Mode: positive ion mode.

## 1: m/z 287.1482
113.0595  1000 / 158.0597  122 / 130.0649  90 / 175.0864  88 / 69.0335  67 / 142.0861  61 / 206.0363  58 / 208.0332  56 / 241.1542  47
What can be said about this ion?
[M+H]+ of C14H22O6; best candidate, uncertain: C=C(C)C(=O)OCCOCCOCCOC(=O)C(=C)C. (p = 0.70). RT 57 s.
Annotated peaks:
69.0335 = C4H5O+
113.0595 = C6H9O2+
Chance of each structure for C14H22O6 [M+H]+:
C=C(C)C(=O)OCCOCCOCCOC(=O)C(=C)C: 0.70
something else: 0.30

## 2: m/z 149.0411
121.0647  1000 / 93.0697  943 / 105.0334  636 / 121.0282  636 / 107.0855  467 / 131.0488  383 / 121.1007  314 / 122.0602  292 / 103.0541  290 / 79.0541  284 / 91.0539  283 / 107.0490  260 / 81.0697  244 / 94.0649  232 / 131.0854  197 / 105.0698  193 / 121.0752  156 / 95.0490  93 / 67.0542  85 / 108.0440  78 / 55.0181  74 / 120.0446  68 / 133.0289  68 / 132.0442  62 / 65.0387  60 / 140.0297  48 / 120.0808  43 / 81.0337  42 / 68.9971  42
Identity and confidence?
Low-mass fragments fit 103.0541 C8H7+, 91.0539 C7H7+, 65.0387 C5H5+. Possible markers: 91.0539 (benzyl or tropylium). RT 57 s.

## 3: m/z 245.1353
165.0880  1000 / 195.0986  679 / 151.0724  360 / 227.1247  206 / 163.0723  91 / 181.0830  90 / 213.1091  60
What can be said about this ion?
Likely formula C8H16N6O3 ([M+H]+, ion C8H17N6O3+). (p = 0.70). RT 56 s.
Annotated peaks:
163.0723 = C6H7N6+ loss of C2H10O3
165.0880 = C6H9N6+ loss of C2H8O3
181.0830 = C6H9N6O+ loss of C2H8O2
195.0986 = C7H11N6O+ loss of CH6O2
213.1091 = C7H13N6O2+ loss of CH4O
227.1247 = C8H15N6O2+ loss of H2O
Chance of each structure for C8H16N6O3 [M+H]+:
COCNc1nc(NCO)nc(NCOC)n1: 0.30
COCN(COC)c1nc(N)nc(NCO)n1: 0.18
something else: 0.52

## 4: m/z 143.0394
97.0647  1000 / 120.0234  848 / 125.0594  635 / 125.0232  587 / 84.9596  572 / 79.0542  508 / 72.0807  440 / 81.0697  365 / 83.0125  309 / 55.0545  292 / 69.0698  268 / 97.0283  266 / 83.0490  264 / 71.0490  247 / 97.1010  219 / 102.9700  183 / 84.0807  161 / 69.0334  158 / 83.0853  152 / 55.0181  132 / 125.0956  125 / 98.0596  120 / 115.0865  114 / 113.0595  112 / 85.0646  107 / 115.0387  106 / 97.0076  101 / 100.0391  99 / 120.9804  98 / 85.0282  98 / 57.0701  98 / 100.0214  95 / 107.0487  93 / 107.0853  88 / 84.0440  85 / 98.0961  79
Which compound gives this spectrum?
Low-mass fragments fit 98.0596 C5H8NO+, 97.0647 C6H9O+, 84.0440 C4H6NO+, 83.0490 C5H7O+, 81.0697 C6H9+, 79.0542 C6H7+, 71.0490 C4H7O+, 69.0698 C5H9+, 69.0334 C4H5O+. RT 57 s.

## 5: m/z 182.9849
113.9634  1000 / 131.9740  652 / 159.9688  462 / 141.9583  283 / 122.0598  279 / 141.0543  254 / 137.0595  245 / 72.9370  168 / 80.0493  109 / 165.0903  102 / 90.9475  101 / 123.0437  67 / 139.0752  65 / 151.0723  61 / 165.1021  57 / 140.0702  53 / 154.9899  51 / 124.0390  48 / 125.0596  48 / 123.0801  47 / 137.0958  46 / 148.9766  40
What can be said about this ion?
Reads as iron adduct ion (FeC5H7N2O2+). This scan alone may not settle the call. (p = 0.92). RT 58 s.

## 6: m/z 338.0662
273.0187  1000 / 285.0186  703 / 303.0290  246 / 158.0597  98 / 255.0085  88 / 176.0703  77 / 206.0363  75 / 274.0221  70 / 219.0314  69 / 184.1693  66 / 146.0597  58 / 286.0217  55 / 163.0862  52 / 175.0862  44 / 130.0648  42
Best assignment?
Likely formula C12H14Cl2N2O4 ([M+NH4]+, ion C12H18Cl2N3O4+). Likely class: Benzene and substituted derivatives. (p = 0.86). RT 59 s.
Annotated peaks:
130.0648 = C9H8N+
146.0597 = C9H8NO+
158.0597 = C10H8NO+
163.0862 = C9H11N2O+
175.0862 = C10H11N2O+
176.0703 = C10H10NO2+
206.0363 = C11H9ClNO+
219.0314 = C11H8ClN2O+
255.0085 = C11H9Cl2N2O+ loss of CH9NO3
273.0187 = C11H11Cl2N2O2+ loss of CH7NO2
285.0186 = C12H11Cl2N2O2+ loss of 2 H2O + NH3
303.0290 = C12H13Cl2N2O3+ loss of H2O + NH3
Chance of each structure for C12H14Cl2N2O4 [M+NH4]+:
NC(=O)c1ccc(C(O)C(CO)NC(=O)C(Cl)Cl)cc1: 0.18
O=CNc1ccc(C(O)C(CO)NC(=O)C(Cl)Cl)cc1 (in silico): 0.12
something else: 0.70

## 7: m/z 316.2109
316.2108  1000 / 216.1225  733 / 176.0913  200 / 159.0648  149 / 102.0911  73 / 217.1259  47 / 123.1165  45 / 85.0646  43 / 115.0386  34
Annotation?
[M+H]+ of C16H29NO5; best candidate, uncertain: COC(=O)CCC(=O)OCCN1C(C)(C)CC(O)CC1(C)C. (p = 0.66). RT 62 s.
Annotated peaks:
85.0646 = C5H9O+
102.0911 = C5H12NO+
115.0386 = C5H7O3+
123.1165 = C9H15+
159.0648 = C7H11O4+
176.0913 = C7H14NO4+
216.1225 = C10H18NO4+
316.2108 = C16H30NO5+ precursor
Chance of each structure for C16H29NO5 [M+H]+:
COC(=O)CCC(=O)OCCN1C(C)(C)CC(O)CC1(C)C: 0.66
C=C(CC(=O)OC)OOCCN1C(C)(C)CC(O)CC1(C)C: 0.06
COC(=O)CCC(=O)OCCN1C(C)(C)CCC(O)C1(C)C: 0.03
something else: 0.25

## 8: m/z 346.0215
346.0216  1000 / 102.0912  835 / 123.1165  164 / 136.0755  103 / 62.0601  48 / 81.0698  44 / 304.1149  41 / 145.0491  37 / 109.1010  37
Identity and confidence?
Low-mass fragments fit 136.0755 C8H10NO+, 123.1165 C9H15+, 102.0912 C5H12NO+, 81.0698 C6H9+, 62.0601 C2H8NO+. RT 56 s.

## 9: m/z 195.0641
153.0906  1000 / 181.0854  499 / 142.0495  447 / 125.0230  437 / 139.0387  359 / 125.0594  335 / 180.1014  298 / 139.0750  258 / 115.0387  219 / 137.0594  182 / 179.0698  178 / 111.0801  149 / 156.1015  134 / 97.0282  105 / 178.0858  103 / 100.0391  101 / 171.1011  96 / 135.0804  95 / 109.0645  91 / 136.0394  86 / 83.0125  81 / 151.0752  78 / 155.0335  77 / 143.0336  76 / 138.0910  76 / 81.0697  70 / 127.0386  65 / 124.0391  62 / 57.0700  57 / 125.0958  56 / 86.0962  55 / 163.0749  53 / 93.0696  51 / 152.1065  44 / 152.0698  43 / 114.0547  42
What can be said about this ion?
Tentative composition C10H11O4+. This scan alone may not settle the call. Much of the strong signal is not assigned to this ion. RT 60 s.

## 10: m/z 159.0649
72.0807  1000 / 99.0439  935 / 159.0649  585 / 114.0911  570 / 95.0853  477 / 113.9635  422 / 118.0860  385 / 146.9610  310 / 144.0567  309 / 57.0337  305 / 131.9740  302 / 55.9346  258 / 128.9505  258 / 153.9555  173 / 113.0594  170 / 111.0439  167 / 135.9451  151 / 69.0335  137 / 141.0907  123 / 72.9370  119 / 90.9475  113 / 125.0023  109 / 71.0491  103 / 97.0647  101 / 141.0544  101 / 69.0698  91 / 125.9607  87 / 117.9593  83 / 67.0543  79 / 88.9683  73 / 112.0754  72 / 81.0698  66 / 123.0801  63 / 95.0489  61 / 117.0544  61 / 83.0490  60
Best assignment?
Likely formula C7H10O4 ([M+H]+, ion C7H11O4+). Much of the strong signal is not assigned to this ion. RT 58 s.

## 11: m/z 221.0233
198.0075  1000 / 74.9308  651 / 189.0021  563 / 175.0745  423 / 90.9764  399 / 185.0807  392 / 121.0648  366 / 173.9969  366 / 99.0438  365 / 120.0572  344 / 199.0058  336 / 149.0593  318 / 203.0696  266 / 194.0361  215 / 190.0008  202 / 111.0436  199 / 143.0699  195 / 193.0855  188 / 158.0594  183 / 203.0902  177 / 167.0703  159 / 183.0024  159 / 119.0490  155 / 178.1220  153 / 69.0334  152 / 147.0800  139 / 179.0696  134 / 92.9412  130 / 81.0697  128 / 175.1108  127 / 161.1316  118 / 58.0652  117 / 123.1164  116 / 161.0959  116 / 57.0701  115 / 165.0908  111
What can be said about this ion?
Reads as calcium adduct ion (CaC5H12N3O2Cl+). (p = 0.56). RT 58 s.

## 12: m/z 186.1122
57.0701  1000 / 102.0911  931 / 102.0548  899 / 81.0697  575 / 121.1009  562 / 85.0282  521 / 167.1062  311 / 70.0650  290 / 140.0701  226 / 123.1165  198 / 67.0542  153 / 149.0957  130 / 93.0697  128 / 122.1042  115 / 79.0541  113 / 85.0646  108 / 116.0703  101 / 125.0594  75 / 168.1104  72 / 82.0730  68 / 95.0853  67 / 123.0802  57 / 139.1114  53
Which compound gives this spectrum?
Likely formula C9H15NO3 ([M+H]+, ion C9H16NO3+). (p = 0.82). RT 62 s.
Annotated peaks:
57.0701 = C4H9+
67.0542 = C5H7+
70.0650 = C4H8N+
79.0541 = C6H7+
81.0697 = C6H9+
85.0282 = C4H5O2+
85.0646 = C5H9O+
93.0697 = C7H9+ loss of C2H7NO3
95.0853 = C7H11+ loss of C2H5NO3
102.0548 = C4H8NO2+ loss of C5H8O
102.0911 = C5H12NO+ loss of C4H4O2
116.0703 = C5H10NO2+ loss of C4H6O
123.0802 = C8H11O+ loss of CH5NO2
125.0594 = C7H9O2+ loss of C2H7NO
140.0701 = C7H10NO2+ loss of C2H6O
Chance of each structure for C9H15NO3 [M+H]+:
CC(=O)CC(=O)NC(=O)CC(C)C (in silico): 0.07
2-methyl-N-(3-oxobutanoyl)butanamide, CCC(C)C(=O)NC(=O)CC(C)=O: 0.06
N-(3-oxobutanoyl)pentanamide, CCCCC(=O)NC(=O)CC(C)=O: 0.04
something else: 0.83

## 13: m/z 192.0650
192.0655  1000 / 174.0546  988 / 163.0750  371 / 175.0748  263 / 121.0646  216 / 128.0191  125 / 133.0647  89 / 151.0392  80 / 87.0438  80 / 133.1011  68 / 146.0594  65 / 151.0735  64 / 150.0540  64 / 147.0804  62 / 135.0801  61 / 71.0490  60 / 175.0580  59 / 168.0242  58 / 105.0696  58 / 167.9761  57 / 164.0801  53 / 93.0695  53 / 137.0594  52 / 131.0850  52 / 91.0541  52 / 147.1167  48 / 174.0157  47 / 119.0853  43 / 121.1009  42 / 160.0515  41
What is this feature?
Likely formula C10H9NO3 ([M+H]+, ion C10H10NO3+). (p = 0.72). RT 61 s.
Annotated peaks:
71.0490 = C4H7O+
87.0438 = C4H7O2+
91.0541 = C7H7+
93.0695 = C7H9+ loss of C3HNO3
105.0696 = C8H9+ loss of C2HNO3
121.0646 = C8H9O+ loss of C2HNO2
133.0647 = C9H9O+ loss of CHNO2
137.0594 = C8H9O2+ loss of C2HNO
146.0594 = C9H8NO+ loss of CH2O2
150.0540 = C8H8NO2+ loss of C2H2O
151.0392 = C8H7O3+ loss of C2H3N
174.0546 = C10H8NO2+ loss of H2O
192.0655 = C10H10NO3+ precursor

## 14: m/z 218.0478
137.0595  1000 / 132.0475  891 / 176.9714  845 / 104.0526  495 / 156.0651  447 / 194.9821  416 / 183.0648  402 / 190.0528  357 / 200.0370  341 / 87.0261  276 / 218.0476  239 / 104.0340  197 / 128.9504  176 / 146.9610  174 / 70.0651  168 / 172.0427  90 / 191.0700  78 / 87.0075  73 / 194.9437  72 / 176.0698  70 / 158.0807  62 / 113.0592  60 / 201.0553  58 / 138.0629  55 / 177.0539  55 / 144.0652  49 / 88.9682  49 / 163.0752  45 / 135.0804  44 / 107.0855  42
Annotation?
Tentative composition C8H12NO4S+. This scan alone may not settle the call. (p = 0.76). RT 62 s.
Annotated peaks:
70.0651 = C4H8N+
87.0075 = C3H3O3+
87.0261 = C4H7S+
88.9682 = C2HO2S+
104.0340 = C3H6NO3+
104.0526 = C4H10NS+
107.0855 = C8H11+
113.0592 = C6H9O2+
132.0475 = C5H10NOS+ loss of C3H2O3
137.0595 = C8H9O2+ loss of H3NO2S
144.0652 = C6H10NO3+ loss of C2H2OS
146.9610 = C3HNO4S+•
156.0651 = C7H10NO3+ loss of CH2OS
158.0807 = C7H12NO3+ loss of COS
172.0427 = C7H10NO2S+ loss of CH2O2
190.0528 = C7H12NO3S+ loss of CO
200.0370 = C8H10NO3S+ loss of H2O
218.0476 = C8H12NO4S+ precursor

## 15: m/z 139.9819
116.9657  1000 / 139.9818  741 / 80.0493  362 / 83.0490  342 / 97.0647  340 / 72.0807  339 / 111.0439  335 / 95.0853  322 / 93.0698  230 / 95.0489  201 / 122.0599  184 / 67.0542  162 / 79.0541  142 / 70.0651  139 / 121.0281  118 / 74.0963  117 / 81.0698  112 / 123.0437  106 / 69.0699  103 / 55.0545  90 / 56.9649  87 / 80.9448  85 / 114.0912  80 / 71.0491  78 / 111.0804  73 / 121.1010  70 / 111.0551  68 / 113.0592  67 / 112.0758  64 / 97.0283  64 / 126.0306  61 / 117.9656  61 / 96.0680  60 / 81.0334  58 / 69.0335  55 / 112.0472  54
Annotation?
Unassigned. RT 61 s.

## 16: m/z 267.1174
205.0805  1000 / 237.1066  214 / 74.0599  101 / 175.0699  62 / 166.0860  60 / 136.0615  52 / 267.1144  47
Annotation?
Likely formula C8H16N6O3 ([M+Na]+, ion C8H16N6NaO3+). (p = 0.78). RT 57 s.
Annotated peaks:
74.0599 = C3H8NO+
136.0615 = C5H6N5+
205.0805 = C6H10N6NaO+ loss of C2H6O2
237.1066 = C7H14N6NaO2+ loss of CH2O
267.1144 = C8H16N6NaO3+ precursor
Chance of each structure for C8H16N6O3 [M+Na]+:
COCN(COC)c1nc(N)nc(NCO)n1: 0.47
COCNc1nc(NCO)nc(NCOC)n1: 0.10
COCNc1nc(N)nc(N(CO)COC)n1: 0.05
something else: 0.38

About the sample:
Organism: Alternaria
Instrument: Q Exactive
Sample: time: 3 weeks; material: fungal culture extract; method: C18 reverse phase, positive ESI, Q Exactive; extract: ethyl acetate
Data set: Chemical and Genetic Fungal Diversity
